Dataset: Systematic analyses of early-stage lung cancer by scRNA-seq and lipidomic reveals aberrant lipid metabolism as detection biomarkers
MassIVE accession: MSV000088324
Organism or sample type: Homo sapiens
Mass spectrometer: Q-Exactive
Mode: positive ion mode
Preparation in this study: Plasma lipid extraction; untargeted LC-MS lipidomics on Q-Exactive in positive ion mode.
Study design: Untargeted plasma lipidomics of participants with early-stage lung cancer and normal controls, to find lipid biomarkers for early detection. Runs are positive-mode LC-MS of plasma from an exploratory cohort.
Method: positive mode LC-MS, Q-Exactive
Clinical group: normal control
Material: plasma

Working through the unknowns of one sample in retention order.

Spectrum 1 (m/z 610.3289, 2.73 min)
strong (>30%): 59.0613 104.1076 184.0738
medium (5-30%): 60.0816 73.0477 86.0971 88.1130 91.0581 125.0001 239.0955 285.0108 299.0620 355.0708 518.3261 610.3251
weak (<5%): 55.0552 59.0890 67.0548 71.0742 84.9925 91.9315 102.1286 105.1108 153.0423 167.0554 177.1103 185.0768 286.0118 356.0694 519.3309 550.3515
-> Fragments with one fitting formula: 104.1076 C5H14NO+, 88.1130 C5H14N+, 86.0971 C5H12N+, 60.0816 C3H10N+, 59.0613 C2H7N2+. No confident formula. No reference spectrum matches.

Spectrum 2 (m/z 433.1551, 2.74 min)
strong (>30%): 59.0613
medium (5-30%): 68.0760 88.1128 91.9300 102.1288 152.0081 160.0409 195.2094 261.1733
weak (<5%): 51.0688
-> Fragments with one fitting formula: 102.1288 C6H16N+, 88.1128 C5H14N+, 59.0613 C2H7N2+. No confident formula. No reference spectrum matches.

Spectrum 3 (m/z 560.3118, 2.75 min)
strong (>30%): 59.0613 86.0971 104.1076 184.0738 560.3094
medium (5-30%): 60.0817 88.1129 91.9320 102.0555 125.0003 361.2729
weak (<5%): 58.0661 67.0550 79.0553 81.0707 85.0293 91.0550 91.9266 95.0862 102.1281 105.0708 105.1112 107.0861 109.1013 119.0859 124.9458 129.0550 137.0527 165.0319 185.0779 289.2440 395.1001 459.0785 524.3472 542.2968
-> Fragments with one fitting formula: 104.1076 C5H14NO+, 102.0555 C4H8NO2+, 88.1129 C5H14N+, 86.0971 C5H12N+, 60.0817 C3H10N+, 59.0613 C2H7N2+. No confident formula. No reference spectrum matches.

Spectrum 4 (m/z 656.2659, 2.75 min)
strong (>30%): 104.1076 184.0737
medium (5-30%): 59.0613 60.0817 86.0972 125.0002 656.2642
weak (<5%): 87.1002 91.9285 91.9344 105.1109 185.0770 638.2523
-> Fragments with one fitting formula: 104.1076 C5H14NO+, 86.0972 C5H12N+, 60.0817 C3H10N+, 59.0613 C2H7N2+. No confident formula. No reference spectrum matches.

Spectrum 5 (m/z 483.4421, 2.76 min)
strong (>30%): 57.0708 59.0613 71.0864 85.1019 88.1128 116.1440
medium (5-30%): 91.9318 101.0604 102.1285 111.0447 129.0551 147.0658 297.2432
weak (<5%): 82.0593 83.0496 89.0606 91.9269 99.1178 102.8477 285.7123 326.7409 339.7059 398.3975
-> Ion formula C30H59O4+; adduct and structure open. This scan alone may not settle the call. Some main peaks are unassigned, so the spectrum may be mixed.

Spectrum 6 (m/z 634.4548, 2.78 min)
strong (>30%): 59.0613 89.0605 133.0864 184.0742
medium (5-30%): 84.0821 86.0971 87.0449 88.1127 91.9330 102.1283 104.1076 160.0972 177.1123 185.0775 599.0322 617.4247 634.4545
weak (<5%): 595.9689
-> Fragments with one fitting formula: 104.1076 C5H14NO+, 102.1283 C6H16N+, 89.0605 C4H9O2+, 88.1127 C5H14N+, 87.0449 C4H7O2+, 86.0971 C5H12N+, 84.0821 C5H10N+, 59.0613 C2H7N2+. No confident formula. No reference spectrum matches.

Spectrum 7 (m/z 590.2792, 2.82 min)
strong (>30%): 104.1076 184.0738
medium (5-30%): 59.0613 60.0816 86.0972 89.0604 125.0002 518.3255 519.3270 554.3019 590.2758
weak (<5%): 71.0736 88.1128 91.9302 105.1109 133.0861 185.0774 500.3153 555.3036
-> Ranked ion formulas (unconfirmed): C32H45KN3O3S+ (score 0.59, explains 88%). Top candidate: [M+K]+ of C32H45N3O3S. Under C32H45KN3O3S+: fragments: 104.1076 C5H14NO+, 86.0972 C5H12N+, 60.0816 C3H10N+, 59.0613 C2H7N2+. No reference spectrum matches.

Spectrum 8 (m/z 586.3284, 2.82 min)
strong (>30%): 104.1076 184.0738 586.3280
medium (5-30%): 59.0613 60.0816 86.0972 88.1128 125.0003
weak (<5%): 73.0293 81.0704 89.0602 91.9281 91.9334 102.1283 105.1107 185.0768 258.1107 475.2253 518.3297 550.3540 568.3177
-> Fragments with one fitting formula: 104.1076 C5H14NO+, 88.1128 C5H14N+, 86.0972 C5H12N+, 60.0816 C3H10N+, 59.0613 C2H7N2+. Ranked ion formulas (unconfirmed): C35H44N3O5+ (score 0.15, explains 88%). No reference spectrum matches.

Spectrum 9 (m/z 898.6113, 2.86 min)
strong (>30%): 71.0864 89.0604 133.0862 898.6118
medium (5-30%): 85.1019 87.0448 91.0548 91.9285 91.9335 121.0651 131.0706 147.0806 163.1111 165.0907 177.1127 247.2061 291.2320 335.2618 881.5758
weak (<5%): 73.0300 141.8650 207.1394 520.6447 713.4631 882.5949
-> [M+NH4]+ of C45H84O16; a weak lead is CCCCCCCCCc1ccc(OCCOCCOCCOCCOCCOCCOCCOCCOCCOCCOCCOCCOCCOCCOCCO)cc1 or something close to it. Class: Phenol ethers. (p = 0.53).
Candidates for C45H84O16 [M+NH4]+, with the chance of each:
CCCCCCCCCc1ccc(OCCOCCOCCOCCOCCOCCOCCOCCOCCOCCOCCOCCOCCOCCOCCO)cc1: 0.38
CCCCCCCCCc1ccccc1OCCOCCOCCOCCOCCOCCOCCOCCOCCOCCOCCOCCOCCOCCOCCO: 0.06
CCC(C)CCC(CC)c1ccc(OCCOCCOCCOCCOCCOCCOCCOCCOCCOCCOCCOCCOCCOCCOCCO)cc1: 0.04
CCCCCCC(C)(C)c1ccc(OCCOCCOCCOCCOCCOCCOCCOCCOCCOCCOCCOCCOCCOCCOCCO)cc1: 0.04
CCCCCC(C)(CC)c1ccc(OCCOCCOCCOCCOCCOCCOCCOCCOCCOCCOCCOCCOCCOCCOCCO)cc1: 0.03
other: 0.45
Assigned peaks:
m/z 71.0864 C5H11+
m/z 85.1019 C6H13+
m/z 87.0448 C4H7O2+
m/z 89.0604 C4H9O2+
m/z 91.0548 C7H7+
m/z 121.0651 C8H9O+
m/z 131.0706 C6H11O3+
m/z 133.0862 C6H13O3+
m/z 147.0806 C10H11O+
m/z 165.0907 C10H13O2+
m/z 177.1127 C8H17O4+
m/z 247.2061 C17H27O+
m/z 291.2320 C19H31O2+
m/z 335.2618 C21H35O3+
m/z 898.6118 C45H88NO16+ (precursor)

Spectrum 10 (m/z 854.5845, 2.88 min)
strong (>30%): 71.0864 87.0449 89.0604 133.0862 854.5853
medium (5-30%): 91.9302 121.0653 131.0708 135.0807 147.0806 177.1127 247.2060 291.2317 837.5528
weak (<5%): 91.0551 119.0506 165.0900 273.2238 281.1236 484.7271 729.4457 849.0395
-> [M+NH4]+ of C43H80O15; a weak lead is CCCCCCCCCc1ccc(OCCOCCOCCOCCOCCOCCOCCOCCOCCOCCOCCOCCOCCOCCO)cc1 or something close to it. (p = 0.52).
Candidates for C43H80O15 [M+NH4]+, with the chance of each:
CCCCCCCCCc1ccc(OCCOCCOCCOCCOCCOCCOCCOCCOCCOCCOCCOCCOCCOCCO)cc1: 0.33
CCC(C)CCC(CC)c1ccc(OCCOCCOCCOCCOCCOCCOCCOCCOCCOCCOCCOCCOCCOCCO)cc1: 0.06
CCCCCCC(C)(C)c1ccc(OCCOCCOCCOCCOCCOCCOCCOCCOCCOCCOCCOCCOCCOCCO)cc1: 0.04
other: 0.57
Assigned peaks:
m/z 71.0864 C5H11+
m/z 87.0449 C4H7O2+
m/z 89.0604 C4H9O2+
m/z 91.0551 C7H7+
m/z 121.0653 C8H9O+
m/z 131.0708 C6H11O3+
m/z 133.0862 C6H13O3+
m/z 135.0807 C9H11O+
m/z 147.0806 C10H11O+
m/z 177.1127 C8H17O4+
m/z 247.2060 C17H27O+
m/z 273.2238 C19H29O+
m/z 291.2317 C19H31O2+
m/z 854.5853 C43H84NO15+ (precursor)

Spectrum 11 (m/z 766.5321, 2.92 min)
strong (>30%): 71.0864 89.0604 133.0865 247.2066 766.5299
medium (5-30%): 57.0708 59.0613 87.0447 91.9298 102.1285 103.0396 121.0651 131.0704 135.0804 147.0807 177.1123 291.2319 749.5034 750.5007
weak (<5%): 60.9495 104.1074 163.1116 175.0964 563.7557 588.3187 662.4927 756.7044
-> [M+NH4]+ of C39H72O13; a weak lead is CCCCCCCCCc1ccc(OCCOCCOCCOCCOCCOCCOCCOCCOCCOCCOCCOCCO)cc1 or something close to it. Class: Phenol ethers. (p = 0.53).
Candidates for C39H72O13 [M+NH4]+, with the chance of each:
CCCCCCCCCc1ccc(OCCOCCOCCOCCOCCOCCOCCOCCOCCOCCOCCOCCO)cc1: 0.34
CCCCCCC(C)(C)c1ccc(OCCOCCOCCOCCOCCOCCOCCOCCOCCOCCOCCOCCO)cc1: 0.10
CCC(C)CCC(CC)c1ccc(OCCOCCOCCOCCOCCOCCOCCOCCOCCOCCOCCOCCO)cc1: 0.06
CCCCC(CCCC)c1ccc(OCCOCCOCCOCCOCCOCCOCCOCCOCCOCCOCCOCCO)cc1: 0.03
other: 0.47
Assigned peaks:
m/z 57.0708 C4H9+
m/z 71.0864 C5H11+
m/z 87.0447 C4H7O2+
m/z 89.0604 C4H9O2+
m/z 103.0396 C4H7O3+
m/z 121.0651 C8H9O+
m/z 131.0704 C6H11O3+
m/z 133.0865 C6H13O3+
m/z 135.0804 C9H11O+
m/z 147.0807 C10H11O+
m/z 163.1116 C11H15O+
m/z 177.1123 C8H17O4+
m/z 247.2066 C17H27O+
m/z 291.2319 C19H31O2+
m/z 749.5034 C39H73O13+
m/z 750.5007 C38H72NO13+
m/z 766.5299 C39H76NO13+ (precursor)

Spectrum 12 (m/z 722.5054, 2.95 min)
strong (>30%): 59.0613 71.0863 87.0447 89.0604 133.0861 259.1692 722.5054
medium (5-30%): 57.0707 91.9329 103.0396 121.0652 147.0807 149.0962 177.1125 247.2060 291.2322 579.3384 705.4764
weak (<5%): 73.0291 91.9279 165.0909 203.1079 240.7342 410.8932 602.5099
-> [M+NH4]+ of C37H68O12; a weak lead is CCCCCCCCCc1ccc(OCCOCCOCCOCCOCCOCCOCCOCCOCCOCCOCCO)cc1 or something close to it. (p = 0.53).
Candidates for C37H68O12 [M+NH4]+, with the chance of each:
CCCCCCCCCc1ccc(OCCOCCOCCOCCOCCOCCOCCOCCOCCOCCOCCO)cc1: 0.35
CCCCCCC(C)(C)c1ccc(OCCOCCOCCOCCOCCOCCOCCOCCOCCOCCOCCO)cc1: 0.11
CCC(C)CCC(CC)c1ccc(OCCOCCOCCOCCOCCOCCOCCOCCOCCOCCOCCO)cc1: 0.07
other: 0.47
Assigned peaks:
m/z 57.0707 C4H9+
m/z 71.0863 C5H11+
m/z 87.0447 C4H7O2+
m/z 89.0604 C4H9O2+
m/z 103.0396 C4H7O3+
m/z 121.0652 C8H9O+
m/z 133.0861 C6H13O3+
m/z 147.0807 C10H11O+
m/z 149.0962 C10H13O+
m/z 165.0909 C10H13O2+
m/z 177.1125 C8H17O4+
m/z 203.1079 C13H15O2+
m/z 247.2060 C17H27O+
m/z 259.1692 C17H23O2+
m/z 291.2322 C19H31O2+
m/z 579.3384 C28H51O12+
m/z 705.4764 C37H69O12+
m/z 722.5054 C37H72NO12+ (precursor)

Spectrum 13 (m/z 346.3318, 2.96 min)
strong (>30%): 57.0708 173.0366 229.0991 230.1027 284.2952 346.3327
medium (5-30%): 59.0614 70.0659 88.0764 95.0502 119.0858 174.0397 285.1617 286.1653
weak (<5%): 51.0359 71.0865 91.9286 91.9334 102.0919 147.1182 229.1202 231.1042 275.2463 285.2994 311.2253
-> Best ion formula, uncertain: C20H44NO3+. Some main peaks are unassigned, so the spectrum may be mixed.

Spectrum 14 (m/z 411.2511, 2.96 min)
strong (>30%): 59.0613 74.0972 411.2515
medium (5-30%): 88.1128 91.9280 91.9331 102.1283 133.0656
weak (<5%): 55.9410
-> Ion formula C21H40KO5+; adduct and structure open. Another ion of the same compound would help confirm this. Some main peaks are unassigned, so the spectrum may be mixed.

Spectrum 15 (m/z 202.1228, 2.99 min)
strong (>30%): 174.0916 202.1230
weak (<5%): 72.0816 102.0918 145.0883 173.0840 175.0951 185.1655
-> Tentatively 6-ethoxy-2,4-dimethylquinoline, CCOc1ccc2nc(C)cc(C)c2c1 (C13H15NO, [M+H]+). (p = 0.66).
Candidates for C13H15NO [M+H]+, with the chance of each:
6-ethoxy-2,4-dimethylquinoline, CCOc1ccc2nc(C)cc(C)c2c1: 0.66
other: 0.34
Assigned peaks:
m/z 174.0916 C11H12NO+
m/z 202.1230 C13H16NO+ (precursor)

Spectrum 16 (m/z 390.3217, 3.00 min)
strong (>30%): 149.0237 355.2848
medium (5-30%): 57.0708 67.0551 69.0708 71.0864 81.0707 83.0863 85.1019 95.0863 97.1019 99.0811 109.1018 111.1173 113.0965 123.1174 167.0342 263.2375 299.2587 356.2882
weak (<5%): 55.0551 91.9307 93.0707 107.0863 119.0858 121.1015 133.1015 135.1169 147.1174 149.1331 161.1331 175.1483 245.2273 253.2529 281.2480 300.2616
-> C21H44NO5+; most likely C21H40O5 as [M+NH4]+. No structure assigned. (p = 0.99).
Assigned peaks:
m/z 57.0708 C4H9+
m/z 67.0551 C5H7+
m/z 69.0708 C5H9+
m/z 71.0864 C5H11+
m/z 81.0707 C6H9+
m/z 83.0863 C6H11+
m/z 85.1019 C6H13+
m/z 95.0863 C7H11+
m/z 97.1019 C7H13+
m/z 99.0811 C6H11O+
m/z 109.1018 C8H13+
m/z 111.1173 C8H15+
m/z 113.0965 C7H13O+
m/z 123.1174 C9H15+
m/z 133.1015 C10H13+
m/z 135.1169 C10H15+
m/z 147.1174 C11H15+
m/z 245.2273 C18H29+
m/z 253.2529 C17H33O+
m/z 263.2375 C18H31O+
m/z 299.2587 C18H35O3+
m/z 355.2848 C21H39O4+
